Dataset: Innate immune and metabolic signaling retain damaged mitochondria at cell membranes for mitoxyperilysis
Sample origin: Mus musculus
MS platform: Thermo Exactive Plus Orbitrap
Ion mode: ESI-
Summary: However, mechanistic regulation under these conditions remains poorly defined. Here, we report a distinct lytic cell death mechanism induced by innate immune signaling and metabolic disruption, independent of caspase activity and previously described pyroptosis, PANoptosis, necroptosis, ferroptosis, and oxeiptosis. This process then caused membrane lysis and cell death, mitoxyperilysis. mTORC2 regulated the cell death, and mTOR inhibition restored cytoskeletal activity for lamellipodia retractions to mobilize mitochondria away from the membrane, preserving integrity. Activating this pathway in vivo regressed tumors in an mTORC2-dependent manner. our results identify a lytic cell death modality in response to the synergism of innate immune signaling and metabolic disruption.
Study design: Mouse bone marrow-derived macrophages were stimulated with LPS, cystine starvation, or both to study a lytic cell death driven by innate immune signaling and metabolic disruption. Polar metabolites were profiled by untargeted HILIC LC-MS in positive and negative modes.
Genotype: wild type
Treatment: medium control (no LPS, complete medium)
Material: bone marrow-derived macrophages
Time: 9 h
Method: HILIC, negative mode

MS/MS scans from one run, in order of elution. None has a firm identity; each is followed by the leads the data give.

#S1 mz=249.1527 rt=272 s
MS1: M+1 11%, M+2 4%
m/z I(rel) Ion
249.1530 999 C12H25O3S- precursor
79.9571 146
155.9886 14
80.9649 13 HO3S- (loss of C12H24)
108.0217 10
246.7630 9
208.1231 7
56.0564 6
Call: Likely formula C12H26O3S ([M-H]-, ion C12H25O3S-). This scan alone may not settle the call.
Structure candidates for C12H26O3S [M-H]-, most likely first: 1-dodecanesulfonic acid, CCCCCCCCCCCCS(=O)(=O)O: 30%; 2-ethyldecane-1-sulfonic acid, CCCCCCCCC(CC)CS(=O)(=O)O: 6%; 2-methylundecane-1-sulfonic acid, CCCCCCCCCC(C)CS(=O)(=O)O: 4%; other: 60%

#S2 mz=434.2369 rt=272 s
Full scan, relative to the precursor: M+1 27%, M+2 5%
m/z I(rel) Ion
434.2374 999 C24H36NO4S- precursor
79.9571 133
124.0075 79 C2H6NO3S-
80.9649 28 HO3S-
106.9808 23 C2H3O3S-
258.0807 22 C11H16NO4S- (loss of C13H20)
165.0103 7
154.8627 6
331.7284 5
155.1669 5
Call: A weak lead: FA 22:6 amide of taurine, C24H37NO4S, [M-H]-.

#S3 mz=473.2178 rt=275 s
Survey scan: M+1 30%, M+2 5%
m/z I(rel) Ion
59.0133 999 C2H3O2-
388.2529 81
Call: Best ion formula, uncertain: C26H33O8-. This scan alone may not settle the call.

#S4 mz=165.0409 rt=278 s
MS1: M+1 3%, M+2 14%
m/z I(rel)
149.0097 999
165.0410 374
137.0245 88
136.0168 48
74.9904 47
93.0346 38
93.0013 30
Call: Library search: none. Formula candidates: C6H13OS2- 0.12.

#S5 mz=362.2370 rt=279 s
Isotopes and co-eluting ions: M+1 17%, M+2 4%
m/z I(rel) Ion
362.2375 999 C18H36NO4S- precursor
79.9571 21
106.9810 15 C2H3O3S-
124.0075 10 C2H6NO3S-
80.9649 8 HO3S-
Call: [M-H]- of C18H37NO4S; probably Tau-C16:0, CCCCCCCCCCCCCCCC(=O)NCCS(=O)(=O)O or a near isomer.
Structure candidates for C18H37NO4S [M-H]-, most likely first: Tau-C16:0, CCCCCCCCCCCCCCCC(=O)NCCS(=O)(=O)O: 81%; other: 19%

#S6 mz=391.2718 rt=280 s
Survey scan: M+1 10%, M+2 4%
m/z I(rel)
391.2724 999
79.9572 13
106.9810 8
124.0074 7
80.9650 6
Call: [M-H]- of C20H41NO4S; probably Tau-C18:0, CCCCCCCCCCCCCCCCCC(=O)NCCS(=O)(=O)O or a near isomer. The selected precursor is its M+1 isotope peak.

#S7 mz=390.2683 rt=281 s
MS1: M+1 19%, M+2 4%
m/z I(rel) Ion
390.2691 999 C20H40NO4S- precursor
79.9572 18
106.9809 12 C2H3O3S-
124.0075 12 C2H6NO3S-
80.9650 8 HO3S-
325.0614 6
Call: [M-H]- of C20H41NO4S; a weak lead is Tau-C18:0, CCCCCCCCCCCCCCCCCC(=O)NCCS(=O)(=O)O or something close to it.
Structure candidates for C20H41NO4S [M-H]-, most likely first: Tau-C18:0, CCCCCCCCCCCCCCCCCC(=O)NCCS(=O)(=O)O: 60%; other: 40%

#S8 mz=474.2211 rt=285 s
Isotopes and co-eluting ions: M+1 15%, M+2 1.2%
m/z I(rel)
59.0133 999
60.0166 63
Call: Best ion formula, uncertain: C26H33O8-. The selected precursor is its M+1 isotope peak.

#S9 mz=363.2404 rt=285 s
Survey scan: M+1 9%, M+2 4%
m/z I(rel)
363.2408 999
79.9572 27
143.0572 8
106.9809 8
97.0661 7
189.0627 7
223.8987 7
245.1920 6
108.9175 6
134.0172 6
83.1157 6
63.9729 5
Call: [M-H]- of C18H37NO4S; probably Tau-C16:0, CCCCCCCCCCCCCCCC(=O)NCCS(=O)(=O)O or a near isomer. Likely class: Fatty Acyls. The selected precursor is its M+1 isotope peak.

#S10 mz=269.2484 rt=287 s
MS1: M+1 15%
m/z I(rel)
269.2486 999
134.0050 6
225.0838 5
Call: Best ion formula, uncertain: C17H33O2-. This scan alone may not settle the call.

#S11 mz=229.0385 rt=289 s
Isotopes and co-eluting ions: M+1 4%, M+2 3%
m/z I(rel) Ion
229.0388 999 C6H13O7S- precursor
96.9601 266 HO4S- (loss of C6H12O3)
122.9758 40 C2H3O4S- (loss of C4H10O3)
79.9570 13
133.0518 10
177.0480 9
128.0762 8
Call: [M-H]- of C6H14O7S; best candidate, uncertain: 2-[2-(2-hydroxyethoxy)ethoxy]ethyl hydrogen sulfate, O=S(=O)(O)OCCOCCOCCO.
Structure candidates for C6H14O7S [M-H]-, most likely first: 2-[2-(2-hydroxyethoxy)ethoxy]ethyl hydrogen sulfate, O=S(=O)(O)OCCOCCOCCO: 56%; other: 44%

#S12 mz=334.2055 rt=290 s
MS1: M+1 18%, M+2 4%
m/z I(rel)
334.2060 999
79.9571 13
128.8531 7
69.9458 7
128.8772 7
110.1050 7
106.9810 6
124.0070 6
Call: Best ion formula, uncertain: C16H32NO4S-.

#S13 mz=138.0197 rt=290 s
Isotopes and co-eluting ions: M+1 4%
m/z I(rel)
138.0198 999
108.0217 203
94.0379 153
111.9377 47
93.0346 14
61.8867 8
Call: Likely formula C6H5NO3 ([M-H]-, ion C6H4NO3-).

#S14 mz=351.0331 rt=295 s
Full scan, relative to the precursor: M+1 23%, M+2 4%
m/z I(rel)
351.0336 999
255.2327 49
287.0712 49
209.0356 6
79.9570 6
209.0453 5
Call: Likely formula C19H12O5S ([M-H]-, ion C19H11O5S-).

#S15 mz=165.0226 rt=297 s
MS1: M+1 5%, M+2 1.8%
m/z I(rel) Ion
165.0229 999 C5H9O4S- precursor
149.0098 389
79.9571 285
78.9857 276 CH3O2S- (loss of C4H6O2)
94.9808 218 CH3O3S- (loss of C4H6O)
121.0660 167
121.0295 116
80.9649 78 HO3S- (loss of C5H8O)
93.0344 20
127.8979 20
63.9620 19
145.1034 15
55.0015 13
64.9922 12
Call: Likely formula C5H10O4S ([M-H]-, ion C5H9O4S-).
Structure candidates for C5H10O4S [M-H]-, most likely first: C=CCC(O)CS(=O)(=O)O (in silico): 9%; 4-oxopentane-1-sulfonic acid, CC(=O)CCCS(=O)(=O)O: 9%; C=C(C)C(O)CS(=O)(=O)O (in silico): 4%; other: 78%

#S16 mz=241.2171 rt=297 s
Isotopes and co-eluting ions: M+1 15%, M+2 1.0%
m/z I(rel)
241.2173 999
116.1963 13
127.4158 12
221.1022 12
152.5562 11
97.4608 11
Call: Best ion formula, uncertain: C15H29O2-. This scan alone may not settle the call.

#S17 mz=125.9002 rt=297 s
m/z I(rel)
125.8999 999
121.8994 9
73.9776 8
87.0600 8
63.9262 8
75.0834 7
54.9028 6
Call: Likely inorganic or metal-containing ion. The spectrum may be mixed.

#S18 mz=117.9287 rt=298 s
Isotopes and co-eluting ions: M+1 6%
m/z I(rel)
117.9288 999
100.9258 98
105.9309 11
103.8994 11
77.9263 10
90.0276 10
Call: Likely inorganic or metal-containing ion.

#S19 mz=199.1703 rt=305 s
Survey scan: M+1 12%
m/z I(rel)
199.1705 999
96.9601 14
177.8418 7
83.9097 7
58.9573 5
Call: Best ion formula, uncertain: C12H23O2-.
